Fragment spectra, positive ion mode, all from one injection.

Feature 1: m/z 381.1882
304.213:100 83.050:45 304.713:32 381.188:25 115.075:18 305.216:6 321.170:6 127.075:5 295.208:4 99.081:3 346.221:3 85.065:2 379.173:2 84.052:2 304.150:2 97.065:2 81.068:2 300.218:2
The ion is C18H30NaO7+. This scan alone may not settle the call. Some main peaks are unassigned, so the spectrum may be mixed. RT = 3.1 min

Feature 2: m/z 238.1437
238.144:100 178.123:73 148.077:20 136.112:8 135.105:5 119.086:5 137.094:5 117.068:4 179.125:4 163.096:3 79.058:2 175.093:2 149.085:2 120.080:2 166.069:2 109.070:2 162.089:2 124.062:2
C13H20NO3+; most likely C13H19NO3 as [M+H]+. No structure assigned. This scan alone may not settle the call. (p = 0.82). RT = 3.1 min.
Fragment ions: 119.086 C9H11+ | 136.112 C9H14N+ | 178.123 C11H16NO+ (loss of C2H4O2) | 238.144 C13H20NO3+ (precursor)

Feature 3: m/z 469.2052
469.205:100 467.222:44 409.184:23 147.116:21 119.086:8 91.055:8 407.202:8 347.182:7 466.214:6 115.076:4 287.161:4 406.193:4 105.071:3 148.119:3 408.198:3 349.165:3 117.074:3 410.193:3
Best ion formula, uncertain: C21H34NaO10+. This ion alone may not settle the call. (p = 0.58). RT = 3.1 min.
Fragment ions: 91.055 C7H7+ | 105.071 C8H9+ | 115.076 C6H11O2+ | 119.086 C9H11+ | 147.116 C11H15+ | 287.161 C16H24NaO3+ | 347.182 C18H28NaO5+ | 349.165 C19H25O6+ | 409.184 C19H30NaO8+ (loss of C2H4O2) | 469.205 C21H34NaO10+ (precursor)

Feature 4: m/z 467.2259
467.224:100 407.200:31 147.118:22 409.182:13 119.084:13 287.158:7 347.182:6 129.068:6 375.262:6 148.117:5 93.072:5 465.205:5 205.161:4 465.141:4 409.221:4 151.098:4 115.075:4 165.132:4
Best ion formula, uncertain: C22H36NaO9+. This scan alone may not settle the call. RT = 3.2 min

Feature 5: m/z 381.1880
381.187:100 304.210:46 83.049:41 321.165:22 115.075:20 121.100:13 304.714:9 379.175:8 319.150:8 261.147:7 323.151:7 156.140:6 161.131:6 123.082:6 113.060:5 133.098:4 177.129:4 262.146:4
The ion is C18H30NaO7+. This scan alone may not settle the call. RT = 3.1 min

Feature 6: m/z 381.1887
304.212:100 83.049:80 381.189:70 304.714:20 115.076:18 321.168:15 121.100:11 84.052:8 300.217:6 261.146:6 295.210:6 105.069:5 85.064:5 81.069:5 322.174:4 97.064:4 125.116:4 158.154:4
C18H30NaO7+; most likely C18H30O7 as [M+Na]+. No structure assigned. This scan alone may not settle the call. (p = 0.92). RT = 3.1 min.
Structure candidates for C18H30O7 [M+Na]+, most likely first: 2-[6-(2,4-diacetyloxybutyl)-3-methyloxan-2-yl]ethyl acetate, CC(=O)OCCC(CC1CCC(C)C(CCOC(C)=O)O1)OC(C)=O (0.14) | none of these (0.86)
Fragment ions: 81.069 C6H9+ | 83.049 C5H7O+ | 85.064 C5H9O+ | 97.064 C6H9O+ | 115.076 C6H11O2+ | 121.100 C9H13+ | 261.146 C14H22NaO3+ | 321.168 C16H26NaO5+ (loss of C2H4O2) | 381.189 C18H30NaO7+ (precursor)

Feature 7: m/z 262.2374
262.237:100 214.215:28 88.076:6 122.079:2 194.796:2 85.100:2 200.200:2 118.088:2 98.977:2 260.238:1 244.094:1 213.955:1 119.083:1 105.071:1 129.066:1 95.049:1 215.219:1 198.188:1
Best ion formula, uncertain: C14H32NO3+. This scan alone may not settle the call. RT = 3.2 min

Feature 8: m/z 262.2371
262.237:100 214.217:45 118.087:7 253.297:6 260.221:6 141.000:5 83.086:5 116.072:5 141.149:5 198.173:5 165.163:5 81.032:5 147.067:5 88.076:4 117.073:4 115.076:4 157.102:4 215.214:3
Best ion formula, uncertain: C14H32NO3+. This scan alone may not settle the call. (p = 0.84). RT = 3.2 min.
Fragment ions: 83.086 C6H11+ | 88.076 C4H10NO+ | 115.076 C6H11O2+ | 165.163 C12H21+ (loss of C2H11NO3) | 214.217 C13H28NO+ (loss of CH4O2) | 262.237 C14H32NO3+ (precursor)

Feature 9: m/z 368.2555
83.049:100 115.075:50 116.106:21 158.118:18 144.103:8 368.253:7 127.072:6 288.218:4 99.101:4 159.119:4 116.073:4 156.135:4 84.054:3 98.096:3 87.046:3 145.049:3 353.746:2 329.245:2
Best ion formula, uncertain: C19H34N3O4+. This scan alone may not settle the call. (p = 0.83). RT = 3.2 min.
Fragment ions: 83.049 C5H7O+ | 115.075 C6H11O2+ | 116.106 C6H14NO+ | 144.103 C7H14NO2+ | 158.118 C8H16NO2+ | 368.253 C19H34N3O4+ (precursor)

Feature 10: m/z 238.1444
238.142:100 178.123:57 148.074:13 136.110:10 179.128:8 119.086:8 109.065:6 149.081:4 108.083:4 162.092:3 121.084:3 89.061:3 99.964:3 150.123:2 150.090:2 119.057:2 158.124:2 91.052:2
C13H20NO3+; most likely C13H19NO3 as [M+H]+. No structure assigned. This scan alone may not settle the call. (p = 0.71). RT = 3.1 min.
Fragment ions: 109.065 C7H9O+ | 119.086 C9H11+ | 178.123 C11H16NO+ (loss of C2H4O2) | 238.142 C13H20NO3+ (precursor)

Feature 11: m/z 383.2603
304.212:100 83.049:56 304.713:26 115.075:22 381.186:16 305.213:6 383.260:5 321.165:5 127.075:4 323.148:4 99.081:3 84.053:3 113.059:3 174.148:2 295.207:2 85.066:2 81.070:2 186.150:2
Low-mass fragments fit 115.075 C6H11O2+, 83.049 C5H7O+. Formula: undetermined. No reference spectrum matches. RT = 3.1 min

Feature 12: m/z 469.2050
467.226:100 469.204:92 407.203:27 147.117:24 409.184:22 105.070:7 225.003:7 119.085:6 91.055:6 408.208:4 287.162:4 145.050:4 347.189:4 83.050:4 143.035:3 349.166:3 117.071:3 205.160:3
Best ion formula, uncertain: C21H34NaO10+. This scan alone may not settle the call. RT = 3.2 min

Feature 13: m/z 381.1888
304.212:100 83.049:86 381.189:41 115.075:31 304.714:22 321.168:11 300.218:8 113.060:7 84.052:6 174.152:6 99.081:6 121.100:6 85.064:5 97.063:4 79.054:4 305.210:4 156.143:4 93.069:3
C18H30NaO7+; most likely C18H30O7 as [M+Na]+. No structure assigned. This scan alone may not settle the call. (p = 0.92). RT = 3.1 min.
Structure candidates for C18H30O7 [M+Na]+, most likely first: 2-[6-(2,4-diacetyloxybutyl)-3-methyloxan-2-yl]ethyl acetate, CC(=O)OCCC(CC1CCC(C)C(CCOC(C)=O)O1)OC(C)=O (0.14) | none of these (0.86)
Fragment ions: 79.054 C6H7+ | 83.049 C5H7O+ | 85.064 C5H9O+ | 97.063 C4H10NaO+ | 113.060 C6H9O2+ | 115.075 C6H11O2+ | 321.168 C16H26NaO5+ (loss of C2H4O2) | 381.189 C18H30NaO7+ (precursor)

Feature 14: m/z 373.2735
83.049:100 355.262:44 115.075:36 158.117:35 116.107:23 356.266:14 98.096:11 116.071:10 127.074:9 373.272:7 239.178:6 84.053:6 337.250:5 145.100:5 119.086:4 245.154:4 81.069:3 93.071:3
Best ion formula, uncertain: C24H37O3+. (p = 0.70). RT = 3.2 min.
Fragment ions: 83.049 C5H7O+ | 115.075 C6H11O2+ | 355.262 C24H35O2+ (loss of H2O) | 373.272 C24H37O3+ (precursor)

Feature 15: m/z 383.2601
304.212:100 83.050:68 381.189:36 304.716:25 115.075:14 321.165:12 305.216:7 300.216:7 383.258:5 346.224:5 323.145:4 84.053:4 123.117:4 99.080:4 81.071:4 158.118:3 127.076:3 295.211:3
Low-mass fragments fit 115.075 C6H11O2+, 83.050 C5H7O+. Formula: undetermined. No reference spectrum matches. RT = 3.1 min

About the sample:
Species: Homo sapiens
Instrument: maXis
Preparation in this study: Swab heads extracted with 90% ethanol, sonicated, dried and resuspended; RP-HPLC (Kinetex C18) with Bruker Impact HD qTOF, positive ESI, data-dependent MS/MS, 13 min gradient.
Run details: method: RP C18 LC-MS/MS positive, maXis qTOF; material: feces (swab extract); extract: 90% ethanol
Study: AMG 500 antibiotics 09222016
MassIVE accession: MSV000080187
